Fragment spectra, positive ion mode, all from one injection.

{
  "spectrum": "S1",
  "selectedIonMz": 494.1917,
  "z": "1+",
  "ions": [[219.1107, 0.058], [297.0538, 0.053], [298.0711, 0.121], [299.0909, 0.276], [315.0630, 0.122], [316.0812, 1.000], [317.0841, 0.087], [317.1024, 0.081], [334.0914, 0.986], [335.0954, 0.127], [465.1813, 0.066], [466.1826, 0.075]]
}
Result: Tentative formulas, best first: C26H28N3O7+, score 0.40. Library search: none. Eluted at 210 s.

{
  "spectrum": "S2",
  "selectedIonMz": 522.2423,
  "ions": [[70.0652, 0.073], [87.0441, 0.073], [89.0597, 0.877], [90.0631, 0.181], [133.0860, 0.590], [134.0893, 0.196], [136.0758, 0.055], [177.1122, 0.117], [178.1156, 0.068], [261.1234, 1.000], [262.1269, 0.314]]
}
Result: Fragments with one fitting formula: 136.0758 C8H10NO+, 133.0860 C6H13O3+, 89.0597 C4H9O2+, 87.0441 C4H7O2+, 70.0652 C4H8N+. Possible markers: 133.0860 (polyethylene glycol unit), 89.0597 (polyethylene glycol unit). Formula: undetermined. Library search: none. Eluted at 220 s.

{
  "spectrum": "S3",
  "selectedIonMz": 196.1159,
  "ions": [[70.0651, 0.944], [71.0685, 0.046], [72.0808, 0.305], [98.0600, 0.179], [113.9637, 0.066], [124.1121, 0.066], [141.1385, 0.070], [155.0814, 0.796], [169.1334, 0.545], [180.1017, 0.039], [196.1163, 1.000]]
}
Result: Fragments with one fitting formula: 124.1121 C8H14N+, 72.0808 C4H10N+, 70.0651 C4H8N+. Possible markers: 70.0651 (proline immonium). Formula: undetermined. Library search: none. Eluted at 223 s.

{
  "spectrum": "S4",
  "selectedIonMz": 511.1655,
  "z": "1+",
  "ions": [[100.0756, 0.053, "C5H10NO+"], [201.1235, 0.057, "C9H17N2O3+"], [203.0792, 0.075, "C9H12N2NaO2+"], [267.0773, 1.000], [268.0813, 0.064], [270.1811, 0.182, "C13H24N3O3+"], [271.1853, 0.046]]
}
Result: Ion formula probably C20H32N4NaO6S2+. Likely class: Carboxylic acids and derivatives. Estimated probability 0.88. Eluted at 190 s.

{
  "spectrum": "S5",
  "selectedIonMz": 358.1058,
  "ions": [[299.0699, 0.152, "C15H12ClN4O+"], [317.0799, 1.000, "C15H14ClN4O2+"], [318.0833, 0.075], [330.1226, 0.040], [335.0544, 0.086], [335.0905, 0.604], [336.0936, 0.057]]
}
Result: Ion formula probably C17H17ClN5O2+. Estimated probability 0.70. Eluted at 221 s.

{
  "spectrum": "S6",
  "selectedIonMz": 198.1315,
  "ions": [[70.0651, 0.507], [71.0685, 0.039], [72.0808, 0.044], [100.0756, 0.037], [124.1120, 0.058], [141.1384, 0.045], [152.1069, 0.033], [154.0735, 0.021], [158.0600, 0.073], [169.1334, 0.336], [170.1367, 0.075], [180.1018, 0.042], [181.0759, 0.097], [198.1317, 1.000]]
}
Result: Fragments with one fitting formula: 124.1120 C8H14N+, 72.0808 C4H10N+, 70.0651 C4H8N+. Possible markers: 70.0651 (proline immonium). Formula: undetermined. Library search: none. Eluted at 207 s.

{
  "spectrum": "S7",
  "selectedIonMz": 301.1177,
  "ions": [[211.0864, 0.049, "C13H11N2O+"], [239.0813, 0.042, "C14H11N2O2+"], [255.1125, 0.123, "C15H15N2O2+"], [283.1074, 1.000, "C16H15N2O3+"], [284.1109, 0.112], [301.1178, 0.186, "C16H17N2O4+ (precursor)"]]
}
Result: Tentatively 3,4,5-trihydroxy-1-(9H-pyrido[3,4-b]indol-1-yl)pentan-1-one, O=C(CC(O)C(O)CO)c1nccc2c1[nH]c1ccccc12 (C16H16N2O4, [M+H]+). Likely class: Harmala alkaloids. Estimated probability 0.59. Eluted at 197 s.
Ranked candidates for C16H16N2O4 [M+H]+: 0.59 3,4,5-trihydroxy-1-(9H-pyrido[3,4-b]indol-1-yl)pentan-1-one, O=C(CC(O)C(O)CO)c1nccc2c1[nH]c1ccccc12 | 0.03 3,4,5-trihydroxy-2-(9H-pyrido[3,4-b]indol-1-yl)pentanal, O=CC(c1nccc2c1[nH]c1ccccc12)C(O)C(O)CO | 0.38 none of these

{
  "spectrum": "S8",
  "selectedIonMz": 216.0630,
  "ions": [[81.0335, 1.000, "C5H5O+"], [139.0725, 0.046], [148.0617, 0.279], [155.0702, 0.247], [158.0600, 0.102, "C10H8NO+"], [173.0699, 0.040], [173.0809, 0.048], [176.0706, 0.263, "C10H10NO2+"], [187.1229, 0.049], [188.0932, 0.090], [198.0912, 0.074], [216.0631, 0.952, "C10H11NNaO3+ (precursor)"]]
}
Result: Ion C10H11NNaO3+, likely [M+Na]+ of C10H11NO3; structure open. Estimated probability 0.76. Eluted at 202 s.
Ranked candidates for C10H11NO3 [M+Na]+: 0.39 N-Benzoyl-DL-alanine, CC(NC(=O)c1ccccc1)C(=O)O | 0.61 none of these

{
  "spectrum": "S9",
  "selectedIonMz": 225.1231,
  "ions": [[70.0652, 0.131, "C4H8N+"], [82.0650, 0.020, "C5H8N+"], [100.0756, 0.314, "C5H10NO+"], [101.9497, 0.017], [119.9603, 0.038], [125.0709, 0.084, "C6H9N2O+"], [137.9708, 0.035], [142.9763, 0.056], [153.0654, 0.013, "C7H9N2O2+"], [160.9868, 0.075], [163.0724, 0.018], [178.9973, 0.020], [179.1178, 0.073, "C10H15N2O+"], [183.0916, 0.098], [184.0952, 0.024], [196.1444, 0.018], [197.0741, 0.013], [197.1283, 0.106, "C10H17N2O2+"], [207.0916, 0.063], [207.1126, 0.061, "C11H15N2O2+"], [208.0965, 0.024], [225.1230, 1.000, "C11H17N2O3+ (precursor)"]]
}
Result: Ion C11H17N2O3+, likely [M+H]+ of C11H16N2O3; structure open. Likely class: Carboxylic acids and derivatives. Estimated probability 0.75. Eluted at 207 s.

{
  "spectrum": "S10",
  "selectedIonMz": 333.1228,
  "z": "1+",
  "ions": [[158.0601, 1.000, "C10H8NO+"], [159.0631, 0.044], [159.0680, 0.093], [160.0757, 0.215, "C10H10NO+"], [174.0550, 0.196, "C10H8NO2+"], [198.0549, 0.176, "C12H8NO2+"], [315.1127, 0.058, "C20H15N2O2+"], [333.1224, 0.060, "C20H17N2O3+ (precursor)"]]
}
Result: Ion C20H17N2O3+, likely [M+H]+ of C20H16N2O3; structure open. Estimated probability 0.84. Eluted at 207 s.

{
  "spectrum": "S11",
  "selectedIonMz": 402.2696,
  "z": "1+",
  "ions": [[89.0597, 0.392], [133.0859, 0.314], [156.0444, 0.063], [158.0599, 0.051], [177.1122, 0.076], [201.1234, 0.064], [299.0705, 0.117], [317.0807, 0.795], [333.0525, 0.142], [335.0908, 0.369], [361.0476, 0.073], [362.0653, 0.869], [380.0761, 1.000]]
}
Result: Fragments with one fitting formula: 133.0859 C6H13O3+, 89.0597 C4H9O2+. Possible markers: 133.0859 (polyethylene glycol unit), 89.0597 (polyethylene glycol unit). Formula: undetermined. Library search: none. Eluted at 215 s.

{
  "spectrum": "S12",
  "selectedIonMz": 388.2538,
  "ions": [[87.0441, 0.040, "C4H7O2+"], [89.0597, 1.000, "C4H9O2+"], [133.0860, 0.849, "C6H13O3+"], [158.0601, 0.051, "C10H8NO+"], [177.1122, 0.214, "C8H17O4+"], [195.1130, 0.172], [221.1381, 0.040], [283.1747, 0.042, "C12H27O7+"], [327.2003, 0.045, "C14H31O8+"], [371.2272, 0.246, "C16H35O9+"]]
}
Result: Likely Octaethylene glycol, OCCOCCOCCOCCOCCOCCOCCOCCO (C16H34O9, [M+NH4]+). Likely class: Organooxygen compounds. Estimated probability 0.89. Eluted at 195 s.
Ranked candidates for C16H34O9 [M+NH4]+: 0.89 Octaethylene glycol, OCCOCCOCCOCCOCCOCCOCCOCCO | 0.11 none of these

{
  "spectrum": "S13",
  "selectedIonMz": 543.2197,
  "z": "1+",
  "ions": [[87.0441, 0.104, "C4H7O2+"], [89.0597, 0.217], [99.0440, 0.088, "C5H7O2+"], [133.0860, 0.122], [155.0704, 0.071, "C8H11O3+"], [283.1053, 1.000, "C14H16N2NaO3+"], [284.1087, 0.079]]
}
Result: [2M+Na]+ of C14H16N2O3; probably cyclo(tyrosyl-prolyl), O=C1NC(Cc2ccc(O)cc2)C(=O)N2CCCC12 or a near isomer. Likely class: Carboxylic acids and derivatives. Another ion of the same compound would help confirm this. Estimated probability 0.88. Eluted at 219 s.

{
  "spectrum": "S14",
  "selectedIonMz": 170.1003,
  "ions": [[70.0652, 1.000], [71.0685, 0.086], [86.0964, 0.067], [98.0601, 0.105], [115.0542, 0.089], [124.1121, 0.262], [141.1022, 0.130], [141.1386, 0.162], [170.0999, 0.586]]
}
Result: Tentatively Cyclo(-Ala-Pro), CC1N=C(O)C2CCCN2C1=O (C8H12N2O2, [M+H]+). What was isolated is the M+1 isotope of that ion. Estimated probability 0.66. Eluted at 208 s.

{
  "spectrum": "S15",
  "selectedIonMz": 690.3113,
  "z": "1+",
  "ions": [[197.1285, 0.047], [298.0713, 0.136, "C16H12NO5+"], [316.0812, 0.984, "C16H14NO6+"], [334.0914, 1.000, "C16H16NO7+"], [335.0949, 0.075], [494.1923, 0.298, "C28H30O8+•"], [495.1963, 0.047], [512.2039, 0.145, "C28H32O9+•"]]
}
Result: Ion formula probably C35H48NO13+. Estimated probability 0.57. Eluted at 211 s.

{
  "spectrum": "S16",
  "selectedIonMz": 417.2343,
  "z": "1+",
  "ions": [[82.0651, 0.107, "C5H8N+"], [99.0917, 0.097, "C5H11N2+"], [100.0757, 0.300, "C5H10NO+"], [153.1022, 0.132, "C8H13N2O+"], [158.0600, 0.086, "C10H8NO+"], [181.0972, 0.110, "C9H13N2O2+"], [199.1077, 0.590, "C9H15N2O3+"], [201.1233, 0.144, "C9H17N2O3+"], [219.1339, 1.000, "C9H19N2O4+"], [220.1375, 0.046], [283.1291, 0.058, "C13H19N2O5+"], [301.1393, 0.393, "C13H21N2O6+"], [400.1665, 0.055]]
}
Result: Ion C18H33N4O7+, likely [M+H]+ of C18H32N4O7; structure open. Estimated probability 0.76. Eluted at 209 s.

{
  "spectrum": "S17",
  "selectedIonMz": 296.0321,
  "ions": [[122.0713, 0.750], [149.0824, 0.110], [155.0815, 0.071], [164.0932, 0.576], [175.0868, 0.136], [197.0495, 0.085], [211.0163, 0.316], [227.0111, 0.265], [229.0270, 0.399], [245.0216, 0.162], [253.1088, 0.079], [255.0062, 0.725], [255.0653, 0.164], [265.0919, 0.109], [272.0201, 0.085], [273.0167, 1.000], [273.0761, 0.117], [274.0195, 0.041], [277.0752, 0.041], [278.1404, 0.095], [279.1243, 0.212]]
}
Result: Ion formula probably C10H13ClN3NaO2P+. Eluted at 188 s.

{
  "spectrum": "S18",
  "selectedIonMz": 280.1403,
  "ions": [[117.0546, 0.067, "C5H9O3+"], [164.0931, 1.000, "C7H10N5+"], [165.0963, 0.042], [208.0651, 0.080], [280.1403, 0.237, "C12H18N5O3+ (precursor)"]]
}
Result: Tentatively N6-Ethyl-deoxyadenosine, CCNc1ncnc2c1ncn2C1CC(O)C(CO)O1 (C12H17N5O3, [M+H]+). Likely class: Purine nucleosides. Estimated probability 0.50. Eluted at 191 s.
Ranked candidates for C12H17N5O3 [M+H]+: 0.50 N6-Ethyl-deoxyadenosine, CCNc1ncnc2c1ncn2C1CC(O)C(CO)O1 | 0.50 none of these

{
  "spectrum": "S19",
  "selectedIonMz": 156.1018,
  "ions": [[70.0651, 0.096, "C4H8N+"], [71.0684, 0.010], [82.0650, 0.029, "C5H8N+"], [93.0698, 0.013, "C7H9+"], [94.0412, 0.016, "C6H6O+•"], [95.0490, 0.010, "C6H7O+"], [95.0854, 0.015, "C7H11+"], [97.0283, 0.008, "C5H5O2+"], [99.0915, 0.022], [109.0647, 0.008, "C7H9O+"], [110.0963, 0.015, "C7H12N+"], [111.0803, 0.017, "C7H11O+"], [113.0595, 0.008, "C6H9O2+"], [113.9635, 0.011], [127.0864, 0.087], [128.0898, 0.013], [138.0007, 0.009], [138.0912, 0.100, "C8H12NO+"], [139.0752, 0.085, "C8H11O2+"], [140.0288, 0.050], [142.0082, 0.023], [156.1015, 1.000, "C8H14NO2+ (precursor)"]]
}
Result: Ion C8H14NO2+, likely [M+H]+ of C8H13NO2; structure open. Estimated probability 0.80. Eluted at 214 s.

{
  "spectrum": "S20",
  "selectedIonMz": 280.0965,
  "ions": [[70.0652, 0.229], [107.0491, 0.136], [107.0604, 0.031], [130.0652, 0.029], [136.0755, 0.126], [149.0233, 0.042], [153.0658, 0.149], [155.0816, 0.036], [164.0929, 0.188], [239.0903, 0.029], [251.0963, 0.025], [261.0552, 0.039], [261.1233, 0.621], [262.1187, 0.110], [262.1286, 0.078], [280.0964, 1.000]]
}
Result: Fragments with one fitting formula: 155.0816 C7H11N2O2+, 107.0604 C6H7N2+, 70.0652 C4H8N+. Possible markers: 70.0652 (proline immonium). Formula: undetermined. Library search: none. Eluted at 223 s.

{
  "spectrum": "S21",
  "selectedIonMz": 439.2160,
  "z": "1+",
  "ions": [[139.0841, 0.024, "C5H12N2NaO+"], [223.1050, 0.022, "C9H16N2NaO3+"], [239.0999, 0.185, "C9H16N2NaO4+"], [339.1995, 0.452, "C14H28N4NaO4+"], [340.2033, 0.037], [439.2164, 1.000, "C18H32N4NaO7+ (precursor)"]]
}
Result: Ion formula probably C18H32N4NaO7+. Estimated probability 0.79. Eluted at 211 s.

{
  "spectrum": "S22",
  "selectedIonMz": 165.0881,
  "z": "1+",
  "ions": [[57.0450, 0.006, "C2H5N2+"], [68.0243, 0.006], [69.0448, 0.071, "C3H5N2+"], [71.0604, 0.005, "C3H7N2+"], [72.0556, 0.011], [82.0399, 0.015, "C3H4N3+"], [84.0556, 0.010, "C3H6N3+"], [94.0399, 0.009, "C4H4N3+"], [98.0712, 0.052, "C4H8N3+"], [109.0508, 0.010, "C4H5N4+"], [111.0664, 0.022, "C4H7N4+"], [114.0550, 0.006], [123.0664, 0.025, "C5H7N4+"], [124.0617, 0.010], [136.0617, 0.032, "C5H6N5+"], [137.0707, 0.013], [137.1073, 0.025], [138.0774, 0.035, "C5H8N5+"], [142.9669, 0.009], [142.9780, 0.008], [146.0793, 0.005], [165.0884, 1.000, "C6H9N6+ (precursor)"]]
}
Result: Ion C6H9N6+, likely [M+H]+ of C6H8N6; structure open. Estimated probability 0.84. Eluted at 203 s.

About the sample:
Organism or sample type: Micromonospora chokoriensis
Acquired on: Q Exactive
Method: Q Exactive
Extract: Bligh and Dyer extraction, lower layer, methanol reconstituted
Medium: A1 agar
Project: Micromonospora DesFerrioxamines
